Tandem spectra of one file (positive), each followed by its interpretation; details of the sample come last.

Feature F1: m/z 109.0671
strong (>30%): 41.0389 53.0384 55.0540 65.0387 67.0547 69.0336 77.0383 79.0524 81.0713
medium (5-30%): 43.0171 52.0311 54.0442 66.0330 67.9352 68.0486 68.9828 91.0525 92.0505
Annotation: Mass differences fit CO to 81.0713. By mass alone: 41.0389 C3H5+. No formula scored well. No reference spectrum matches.

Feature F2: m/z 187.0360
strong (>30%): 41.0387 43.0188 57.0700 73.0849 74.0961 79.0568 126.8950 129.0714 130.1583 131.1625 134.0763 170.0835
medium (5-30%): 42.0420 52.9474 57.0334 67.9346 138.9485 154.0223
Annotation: By mass alone: 57.0334 C3H5O+, 41.0387 C3H5+. No formula scored well. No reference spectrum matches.

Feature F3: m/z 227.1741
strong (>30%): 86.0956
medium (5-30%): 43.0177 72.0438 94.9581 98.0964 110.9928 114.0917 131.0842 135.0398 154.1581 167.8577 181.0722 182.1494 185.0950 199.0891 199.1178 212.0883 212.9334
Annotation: By mass alone: 98.0964 C6H12N+, 43.0177 C2H3O+. No formula scored well. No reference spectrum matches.

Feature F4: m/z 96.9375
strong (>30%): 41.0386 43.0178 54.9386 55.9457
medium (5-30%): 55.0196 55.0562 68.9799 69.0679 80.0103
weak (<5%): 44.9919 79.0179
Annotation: Likely inorganic or metal-containing ion. Estimated probability 0.80.

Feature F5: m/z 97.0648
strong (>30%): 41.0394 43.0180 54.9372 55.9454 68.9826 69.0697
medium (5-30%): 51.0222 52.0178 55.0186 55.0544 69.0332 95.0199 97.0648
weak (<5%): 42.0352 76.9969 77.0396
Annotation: Ion formula probably C6H9O+. This spectrum alone may not be enough to confirm it. Estimated probability 0.76.
Peaks:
- 41.0394 C3H5+ (C3H4O lost)
- 43.0180 C2H3O+ (C4H6 lost)
- 51.0222 C4H3+ (C2H6O lost)
- 55.0186 C3H3O+ (C3H6 lost)
- 55.0544 C4H7+ (C2H2O lost)
- 69.0332 C4H5O+ (C2H4 lost)
- 69.0697 C5H9+ (CO lost)
- 97.0648 precursor

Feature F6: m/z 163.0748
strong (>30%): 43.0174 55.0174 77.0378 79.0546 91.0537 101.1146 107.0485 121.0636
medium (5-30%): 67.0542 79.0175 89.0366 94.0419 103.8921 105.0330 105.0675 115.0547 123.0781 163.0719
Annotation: Ion formula probably C10H11O2+. Estimated probability 0.87.
Peaks:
- 43.0174 C2H3O+
- 55.0174 C3H3O+
- 67.0542 C5H7+ (C5H4O2 lost)
- 77.0378 C6H5+ (C4H6O2 lost)
- 79.0175 C5H3O+ (C5H8O lost)
- 79.0546 C6H7+ (C4H4O2 lost)
- 91.0537 C7H7+ (C3H4O2 lost)
- 94.0419 C6H6O+•
- 105.0330 C7H5O+ (C3H6O lost)
- 107.0485 C7H7O+ (C3H4O lost)
- 115.0547 C9H7+ (CH4O2 lost)

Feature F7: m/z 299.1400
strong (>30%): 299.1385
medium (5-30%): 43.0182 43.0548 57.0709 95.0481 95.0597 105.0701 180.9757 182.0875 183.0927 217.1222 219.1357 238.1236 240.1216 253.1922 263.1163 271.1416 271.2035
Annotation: By mass alone: 105.0701 C8H9+, 43.0182 C2H3O+. No formula scored well. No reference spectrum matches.

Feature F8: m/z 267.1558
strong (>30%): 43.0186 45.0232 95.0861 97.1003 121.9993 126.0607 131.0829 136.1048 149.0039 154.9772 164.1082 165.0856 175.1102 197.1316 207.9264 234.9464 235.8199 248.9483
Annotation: No formula scored well. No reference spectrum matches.

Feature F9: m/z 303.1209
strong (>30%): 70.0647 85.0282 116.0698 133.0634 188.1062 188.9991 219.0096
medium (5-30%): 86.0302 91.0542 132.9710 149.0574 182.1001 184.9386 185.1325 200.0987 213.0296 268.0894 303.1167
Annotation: By mass alone: 91.0542 C7H7+, 85.0282 C4H5O2+, 70.0647 C4H8N+. Commonly read as 91.0542 (benzyl or tropylium), 70.0647 (proline immonium), though other structures fit. No formula scored well. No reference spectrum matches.

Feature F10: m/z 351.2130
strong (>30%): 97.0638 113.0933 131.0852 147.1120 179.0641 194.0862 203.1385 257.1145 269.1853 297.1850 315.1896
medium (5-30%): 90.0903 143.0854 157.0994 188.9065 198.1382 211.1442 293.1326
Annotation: By mass alone: 143.0854 C11H11+, 131.0852 C10H11+. No formula scored well. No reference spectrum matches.

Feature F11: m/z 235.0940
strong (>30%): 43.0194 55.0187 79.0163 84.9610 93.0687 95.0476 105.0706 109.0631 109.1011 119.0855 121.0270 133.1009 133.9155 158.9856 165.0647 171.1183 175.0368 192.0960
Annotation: Ion formula probably C11H16NaO4+. Estimated probability 0.87.
Peaks:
- 55.0187 C3H3O+
- 79.0163 C3H4NaO+
- 95.0476 C4H8NaO+
- 105.0706 C8H9+
- 109.0631 C5H10NaO+
- 109.1011 C8H13+
- 119.0855 C9H11+
- 133.1009 C10H13+
- 175.0368 C8H8NaO3+ (C3H8O lost)
Possible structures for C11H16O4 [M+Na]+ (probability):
- 3-(2-ethoxyphenoxy)propane-1,2-diol, CCOc1ccccc1OCC(O)CO (0.24)
- depudecin, C=CC(O)C1OC1C=CC1OC1C(C)O (0.04)
- other (0.72)

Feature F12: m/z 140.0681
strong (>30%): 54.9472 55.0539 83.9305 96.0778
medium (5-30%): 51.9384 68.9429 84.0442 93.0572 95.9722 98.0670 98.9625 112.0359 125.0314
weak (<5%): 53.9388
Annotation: Mass differences fit CO2 to 96.0778. By mass alone: 84.0442 C4H6NO+, 55.0539 C4H7+. No formula scored well. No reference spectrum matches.

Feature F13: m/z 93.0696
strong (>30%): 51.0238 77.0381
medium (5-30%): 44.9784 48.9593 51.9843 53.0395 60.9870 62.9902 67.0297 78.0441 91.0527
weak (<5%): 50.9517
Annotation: Ion formula probably C7H9+. This spectrum alone may not be enough to confirm it. Estimated probability 0.77.
Peaks:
- 51.0238 C4H3+ (C3H6 lost)
- 77.0381 C6H5+ (CH4 lost)

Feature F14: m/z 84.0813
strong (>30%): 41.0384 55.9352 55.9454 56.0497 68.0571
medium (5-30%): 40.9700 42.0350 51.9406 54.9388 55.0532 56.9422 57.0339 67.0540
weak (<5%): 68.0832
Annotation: Mass differences fit NH3 to 67.0540, C2H4 to 56.0497, C3H6 to 42.0350. By mass alone: 67.0540 C5H7+, 56.0497 C3H6N+, 41.0384 C3H5+. No formula scored well. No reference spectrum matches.

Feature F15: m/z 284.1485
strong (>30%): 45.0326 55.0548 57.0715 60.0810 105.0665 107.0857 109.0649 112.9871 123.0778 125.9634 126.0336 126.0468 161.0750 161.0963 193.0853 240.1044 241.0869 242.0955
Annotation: Mass differences fit C3H9NO2 to 193.0853. By mass alone: 109.0649 C7H9O+, 107.0857 C8H11+, 60.0810 C3H10N+. No formula scored well. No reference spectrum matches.

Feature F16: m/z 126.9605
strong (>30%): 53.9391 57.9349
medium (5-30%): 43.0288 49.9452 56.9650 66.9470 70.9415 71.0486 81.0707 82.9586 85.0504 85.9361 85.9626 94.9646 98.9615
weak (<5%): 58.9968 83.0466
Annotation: Likely inorganic or metal-containing ion. Estimated probability 0.80.

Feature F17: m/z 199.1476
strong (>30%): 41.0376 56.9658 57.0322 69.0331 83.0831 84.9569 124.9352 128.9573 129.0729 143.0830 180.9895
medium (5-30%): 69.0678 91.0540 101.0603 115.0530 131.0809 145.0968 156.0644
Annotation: By mass alone: 91.0540 C7H7+. Commonly read as 91.0540 (benzyl or tropylium), though other structures fit. No formula scored well. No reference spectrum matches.

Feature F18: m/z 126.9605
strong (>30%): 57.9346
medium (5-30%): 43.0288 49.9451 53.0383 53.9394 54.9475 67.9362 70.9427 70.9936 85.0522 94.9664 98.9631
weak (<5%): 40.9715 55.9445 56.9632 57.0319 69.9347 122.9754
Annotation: Likely inorganic or metal-containing ion. Estimated probability 0.80.

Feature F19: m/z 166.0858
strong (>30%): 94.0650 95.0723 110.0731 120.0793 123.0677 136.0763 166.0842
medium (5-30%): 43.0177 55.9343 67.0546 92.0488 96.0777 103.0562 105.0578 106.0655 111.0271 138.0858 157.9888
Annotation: Mass differences fit CH2O2 to 120.0793, C2H4O2 to 106.0655. By mass alone: 106.0655 C7H8N+, 94.0650 C6H8N+, 67.0546 C5H7+, 43.0177 C2H3O+. No formula scored well. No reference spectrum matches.

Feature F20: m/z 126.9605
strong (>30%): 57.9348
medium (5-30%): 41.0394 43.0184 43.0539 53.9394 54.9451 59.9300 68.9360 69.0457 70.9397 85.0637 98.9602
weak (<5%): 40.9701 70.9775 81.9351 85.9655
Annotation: Likely inorganic or metal-containing ion. Estimated probability 0.80.

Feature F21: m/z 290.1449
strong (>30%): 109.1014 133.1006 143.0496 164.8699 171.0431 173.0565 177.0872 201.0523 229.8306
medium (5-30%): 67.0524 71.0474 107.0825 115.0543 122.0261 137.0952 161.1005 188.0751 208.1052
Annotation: No formula scored well. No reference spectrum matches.

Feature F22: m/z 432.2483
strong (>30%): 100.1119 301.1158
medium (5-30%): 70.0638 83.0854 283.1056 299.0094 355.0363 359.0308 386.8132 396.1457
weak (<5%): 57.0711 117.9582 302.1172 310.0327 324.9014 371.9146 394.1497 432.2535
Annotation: By mass alone: 100.1119 C6H14N+, 83.0854 C6H11+. No formula scored well. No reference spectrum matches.

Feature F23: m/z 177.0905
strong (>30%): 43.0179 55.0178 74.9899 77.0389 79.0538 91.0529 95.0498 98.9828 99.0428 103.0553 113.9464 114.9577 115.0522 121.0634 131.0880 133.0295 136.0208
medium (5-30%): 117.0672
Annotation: Mass differences fit C6H6 to 99.0428. By mass alone: 79.0538 C6H7+, 77.0389 C6H5+, 55.0178 C3H3O+, 43.0179 C2H3O+. No formula scored well. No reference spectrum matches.

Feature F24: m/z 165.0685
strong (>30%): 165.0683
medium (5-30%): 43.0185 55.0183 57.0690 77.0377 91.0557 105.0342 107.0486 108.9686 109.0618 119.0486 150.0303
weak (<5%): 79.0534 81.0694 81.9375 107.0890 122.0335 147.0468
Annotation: No formula scored well. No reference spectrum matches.

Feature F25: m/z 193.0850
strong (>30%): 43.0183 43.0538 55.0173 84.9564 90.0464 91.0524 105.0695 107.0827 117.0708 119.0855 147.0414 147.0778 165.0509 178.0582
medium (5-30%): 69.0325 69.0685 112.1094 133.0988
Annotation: Mass differences fit C2H2O3 to 119.0855. By mass alone: 119.0855 C9H11+, 105.0695 C8H9+, 43.0538 C3H7+. No formula scored well. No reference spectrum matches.

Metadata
Source: Homo sapiens
Mass spectrometer: 6545 Q-TOF LC/MS
Dataset: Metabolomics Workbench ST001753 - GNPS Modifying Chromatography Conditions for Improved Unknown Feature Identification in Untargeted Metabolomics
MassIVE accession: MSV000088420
